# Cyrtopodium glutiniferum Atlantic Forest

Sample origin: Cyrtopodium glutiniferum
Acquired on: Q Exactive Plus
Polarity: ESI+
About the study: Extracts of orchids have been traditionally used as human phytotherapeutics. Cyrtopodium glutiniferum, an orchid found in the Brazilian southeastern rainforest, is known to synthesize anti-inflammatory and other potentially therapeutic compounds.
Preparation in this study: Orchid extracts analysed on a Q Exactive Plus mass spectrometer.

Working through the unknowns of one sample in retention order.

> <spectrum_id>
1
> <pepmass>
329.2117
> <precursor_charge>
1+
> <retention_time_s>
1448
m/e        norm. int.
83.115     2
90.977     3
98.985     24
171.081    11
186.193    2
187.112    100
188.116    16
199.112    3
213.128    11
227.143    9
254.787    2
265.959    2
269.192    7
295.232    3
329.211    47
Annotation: C21H29O3+; most likely C21H28O3 as [M+H]+. No structure assigned. A better scan would help confirm this. Confidence 0.92.
Annotated peaks: m/z 329.211 C21H29O3+ (precursor) | m/z 269.192 C19H25O+ (C2H4O2 lost) | m/z 213.128 C15H17O+ | m/z 187.112 C13H15O+ | m/z 171.081 C12H11O+
Ranked candidates for C21H28O3 [M+H]+: methyl 7-oxodehydroabietate, COC(=O)C1(C)CCCC2(C)c3ccc(C(C)C)cc3C(=O)CC12 0.45 | COC(=O)C1(C)CCCC2(C)c3cc(O)c(C(C)C)cc3C=CC12 0.12 | C=C(C)c1cc(O)cc2c1CCC1C(C)(C(=O)OC)CCCC21C 0.05 | other 0.38

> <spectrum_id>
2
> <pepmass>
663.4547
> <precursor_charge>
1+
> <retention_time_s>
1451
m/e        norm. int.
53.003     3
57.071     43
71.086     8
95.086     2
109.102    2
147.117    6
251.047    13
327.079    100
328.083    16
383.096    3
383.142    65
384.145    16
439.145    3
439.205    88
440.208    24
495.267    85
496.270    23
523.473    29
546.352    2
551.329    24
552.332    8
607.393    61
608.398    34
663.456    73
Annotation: Likely Tris(2,4-di-tert-butylphenyl)phosphate, CC(C)(C)c1ccc(OP(=O)(Oc2ccc(C(C)(C)C)cc2C(C)(C)C)Oc2ccc(C(C)(C)C)cc2C(C)(C)C)c(C(C)(C)C)c1 or a close isomer (C42H63O4P, [M+H]+). Class: Organic phosphoric acids and derivatives. Confidence 0.77.
Annotated peaks: m/z 663.456 C42H64O4P+ (precursor) | m/z 607.393 C38H56O4P+ (C4H8 lost) | m/z 495.267 C30H40O4P+ | m/z 439.205 C26H32O4P+ | m/z 383.142 C22H24O4P+ | m/z 327.079 C18H16O4P+ | m/z 251.047 C12H12O4P+ | m/z 147.117 C11H15+ | m/z 71.086 C5H11+ | m/z 57.071 C4H9+
Ranked candidates for C42H63O4P [M+H]+: Tris(2,4-di-tert-butylphenyl)phosphate, CC(C)(C)c1ccc(OP(=O)(Oc2ccc(C(C)(C)C)cc2C(C)(C)C)Oc2ccc(C(C)(C)C)cc2C(C)(C)C)c(C(C)(C)C)c1 0.30 | tris(3,5-ditert-butylphenyl) phosphate, CC(C)(C)c1cc(OP(=O)(Oc2cc(C(C)(C)C)cc(C(C)(C)C)c2)Oc2cc(C(C)(C)C)cc(C(C)(C)C)c2)cc(C(C)(C)C)c1 0.05 | tris[2-(2,4,4-trimethylpentan-2-yl)phenyl] phosphate, CC(C)(C)CC(C)(C)c1ccccc1OP(=O)(Oc1ccccc1C(C)(C)CC(C)(C)C)Oc1ccccc1C(C)(C)CC(C)(C)C 0.05 | other 0.60

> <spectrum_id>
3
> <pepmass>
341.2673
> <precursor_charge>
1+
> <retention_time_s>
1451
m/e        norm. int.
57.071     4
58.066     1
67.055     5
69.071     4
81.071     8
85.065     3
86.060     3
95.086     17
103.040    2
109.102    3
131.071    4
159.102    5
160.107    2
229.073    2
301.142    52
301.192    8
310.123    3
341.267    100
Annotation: Ion formula C18H38NaO4+; adduct and structure open. Another ion of the same compound would help confirm this.

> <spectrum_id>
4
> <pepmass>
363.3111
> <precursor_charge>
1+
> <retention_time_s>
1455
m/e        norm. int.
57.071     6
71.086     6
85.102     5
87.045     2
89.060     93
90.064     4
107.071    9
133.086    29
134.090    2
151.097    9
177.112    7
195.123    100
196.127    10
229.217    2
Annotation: [M+H]+ of C20H42O5; a weak lead is 3,6,9,12-Tetraoxatetracosan-1-ol, CCCCCCCCCCCCOCCOCCOCCOCCO or something close to it. Confidence 0.50.
Annotated peaks: m/z 195.123 C8H19O5+ | m/z 151.097 C6H15O4+ | m/z 107.071 C4H11O3+ | m/z 85.102 C6H13+ | m/z 71.086 C5H11+ | m/z 57.071 C4H9+
Ranked candidates for C20H42O5 [M+H]+: 3,6,9,12-Tetraoxatetracosan-1-ol, CCCCCCCCCCCCOCCOCCOCCOCCO 0.50 | 2-[2-[2-(2-dodecan-2-yloxyethoxy)ethoxy]ethoxy]ethanol, CCCCCCCCCCC(C)OCCOCCOCCOCCO 0.08 | other 0.42

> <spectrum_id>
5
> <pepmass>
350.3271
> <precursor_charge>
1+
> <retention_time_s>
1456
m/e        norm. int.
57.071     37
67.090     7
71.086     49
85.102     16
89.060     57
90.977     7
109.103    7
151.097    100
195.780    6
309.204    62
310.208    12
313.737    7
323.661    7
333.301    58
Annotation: [M+NH4]+ of C19H40O4; a weak lead is 2-[2-(2-tridecoxyethoxy)ethoxy]ethanol, CCCCCCCCCCCCCOCCOCCOCCO or something close to it. Confidence 0.51.
Annotated peaks: m/z 333.301 C19H41O4+ (NH3 lost) | m/z 151.097 C6H15O4+ | m/z 109.103 C8H13+ | m/z 85.102 C6H13+ | m/z 71.086 C5H11+ | m/z 57.071 C4H9+
Ranked candidates for C19H40O4 [M+NH4]+: 2-[2-(2-tridecoxyethoxy)ethoxy]ethanol, CCCCCCCCCCCCCOCCOCCOCCO 0.27 | 2-[2-[2-(11-methyldodecoxy)ethoxy]ethoxy]ethanol, CC(C)CCCCCCCCCCOCCOCCOCCO 0.05 | other 0.68

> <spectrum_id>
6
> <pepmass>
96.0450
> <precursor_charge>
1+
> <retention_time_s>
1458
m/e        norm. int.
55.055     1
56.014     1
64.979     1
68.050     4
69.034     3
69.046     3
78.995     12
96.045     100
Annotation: Neutral losses: HCN to 69.034, CO to 68.050. Small ions: 69.034 C4H5O+, 68.050 C4H6N+, 56.014 C2H2NO+. No confident formula. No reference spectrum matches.

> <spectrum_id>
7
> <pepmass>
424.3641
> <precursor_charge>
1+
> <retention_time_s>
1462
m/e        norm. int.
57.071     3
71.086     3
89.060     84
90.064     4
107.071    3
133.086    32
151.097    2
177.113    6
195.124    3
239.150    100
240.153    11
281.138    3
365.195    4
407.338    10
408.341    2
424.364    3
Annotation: Likely Laureth-5, CCCCCCCCCCCCOCCOCCOCCOCCOCCO or a close isomer (C22H46O6, [M+NH4]+). Confidence 0.77.
Annotated peaks: m/z 424.364 C22H50NO6+ (precursor) | m/z 407.338 C22H47O6+ (NH3 lost) | m/z 239.150 C10H23O6+
Ranked candidates for C22H46O6 [M+NH4]+: Laureth-5, CCCCCCCCCCCCOCCOCCOCCOCCOCCO 0.25 | CCCCCCCCCCC(C)OCCOCCOCCOCCOCCO 0.17 | CCCCCCCCCC(CC)OCCOCCOCCOCCOCCO 0.09 | CCCCCCCC(CCCC)OCCOCCOCCOCCOCCO 0.04 | other 0.45

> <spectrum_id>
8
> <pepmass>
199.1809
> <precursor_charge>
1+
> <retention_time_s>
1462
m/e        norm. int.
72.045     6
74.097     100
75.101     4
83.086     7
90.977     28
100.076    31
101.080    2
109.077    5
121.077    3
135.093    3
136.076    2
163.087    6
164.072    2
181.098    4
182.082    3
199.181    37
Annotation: C11H23N2O+; most likely C11H22N2O as [M+H]+. No structure assigned. A better scan would help confirm this. Confidence 0.91.
Annotated peaks: m/z 199.181 C11H23N2O+ (precursor) | m/z 109.077 C6H9N2+ (C5H14O lost) | m/z 100.076 C5H10NO+ (C6H13N lost) | m/z 83.086 C6H11+ | m/z 74.097 C4H12N+ | m/z 72.045 C3H6NO+
Ranked candidates for C11H22N2O [M+H]+: 3-cyclohexyl-1,1-diethylurea, CCN(CC)C(=O)NC1CCCCC1 0.15 | 3-(cyclopentylmethyl)-1,1-diethylurea, CCN(CC)C(=O)NCC1CCCC1 0.05 | other 0.80

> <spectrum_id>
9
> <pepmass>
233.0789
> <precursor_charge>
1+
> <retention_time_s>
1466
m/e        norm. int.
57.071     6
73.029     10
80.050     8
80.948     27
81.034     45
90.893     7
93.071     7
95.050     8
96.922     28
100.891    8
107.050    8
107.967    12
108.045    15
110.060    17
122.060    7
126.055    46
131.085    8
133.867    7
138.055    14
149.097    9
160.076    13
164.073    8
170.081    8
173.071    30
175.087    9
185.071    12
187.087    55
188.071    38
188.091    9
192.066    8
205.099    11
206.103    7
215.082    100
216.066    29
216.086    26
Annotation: Small ions: 173.071 C10H9N2O+, 160.076 C10H10NO+, 149.097 C10H13O+, 138.055 C7H8NO2+, 126.055 C6H8NO2+, 122.060 C7H8NO+, 110.060 C6H8NO+, 108.045 C6H6NO+, 107.050 C7H7O+, 95.050 C6H7O+, 81.034 C5H5O+, 80.050 C5H6N+, 73.029 C3H5O2+, 57.071 C4H9+. No confident formula. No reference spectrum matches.

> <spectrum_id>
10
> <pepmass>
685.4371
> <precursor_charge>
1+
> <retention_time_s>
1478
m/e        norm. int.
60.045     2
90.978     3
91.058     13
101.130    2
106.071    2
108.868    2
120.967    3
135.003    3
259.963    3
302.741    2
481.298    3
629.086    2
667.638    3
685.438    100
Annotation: Ion formula C42H63NaO4P+; adduct and structure open. Another ion of the same compound would help confirm this.

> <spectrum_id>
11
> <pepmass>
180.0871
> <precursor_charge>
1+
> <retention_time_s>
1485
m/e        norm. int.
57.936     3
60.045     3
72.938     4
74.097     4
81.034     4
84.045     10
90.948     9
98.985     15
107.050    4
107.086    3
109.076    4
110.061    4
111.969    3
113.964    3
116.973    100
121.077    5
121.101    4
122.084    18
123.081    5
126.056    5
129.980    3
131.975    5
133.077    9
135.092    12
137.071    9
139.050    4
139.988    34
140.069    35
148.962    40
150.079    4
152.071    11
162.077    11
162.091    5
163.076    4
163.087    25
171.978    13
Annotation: C6H14NO5+; most likely C6H13NO5 as [M+H]+. No structure assigned. Some main peaks are unassigned, so the spectrum may be mixed.

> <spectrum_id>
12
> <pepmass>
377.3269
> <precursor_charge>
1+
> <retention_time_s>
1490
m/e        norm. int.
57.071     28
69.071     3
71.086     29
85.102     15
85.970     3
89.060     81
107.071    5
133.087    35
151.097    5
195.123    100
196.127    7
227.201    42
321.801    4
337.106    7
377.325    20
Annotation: [M+H]+ of C21H44O5; a weak lead is 2-[2-[2-(2-tridecoxyethoxy)ethoxy]ethoxy]ethanol, CCCCCCCCCCCCCOCCOCCOCCOCCO or something close to it. Class: Organooxygen compounds. Confidence 0.54.
Annotated peaks: m/z 377.325 C21H45O5+ (precursor) | m/z 195.123 C8H19O5+ | m/z 151.097 C6H15O4+ | m/z 107.071 C4H11O3+ | m/z 85.102 C6H13+ | m/z 71.086 C5H11+ | m/z 57.071 C4H9+
Ranked candidates for C21H44O5 [M+H]+: 2-[2-[2-(2-tridecoxyethoxy)ethoxy]ethoxy]ethanol, CCCCCCCCCCCCCOCCOCCOCCOCCO 0.54 | 2-[2-[2-[2-(11-methyldodecoxy)ethoxy]ethoxy]ethoxy]ethanol, CC(C)CCCCCCCCCCOCCOCCOCCOCCO 0.04 | other 0.42

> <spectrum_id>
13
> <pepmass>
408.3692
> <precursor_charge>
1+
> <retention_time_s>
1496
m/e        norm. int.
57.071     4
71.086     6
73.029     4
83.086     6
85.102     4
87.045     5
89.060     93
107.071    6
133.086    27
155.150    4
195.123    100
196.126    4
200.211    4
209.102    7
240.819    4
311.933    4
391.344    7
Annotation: [M+NH4]+ of C22H46O5; a weak lead is 2-[2-[2-(2-tetradecoxyethoxy)ethoxy]ethoxy]ethanol, CCCCCCCCCCCCCCOCCOCCOCCOCCO or something close to it. Class: Organooxygen compounds. Confidence 0.62.
Annotated peaks: m/z 391.344 C22H47O5+ (NH3 lost) | m/z 195.123 C8H19O5+ | m/z 107.071 C4H11O3+ | m/z 87.045 C4H7O2+ | m/z 83.086 C6H11+ | m/z 71.086 C5H11+
Ranked candidates for C22H46O5 [M+NH4]+: 2-[2-[2-(2-tetradecoxyethoxy)ethoxy]ethoxy]ethanol, CCCCCCCCCCCCCCOCCOCCOCCOCCO 0.62 | other 0.38
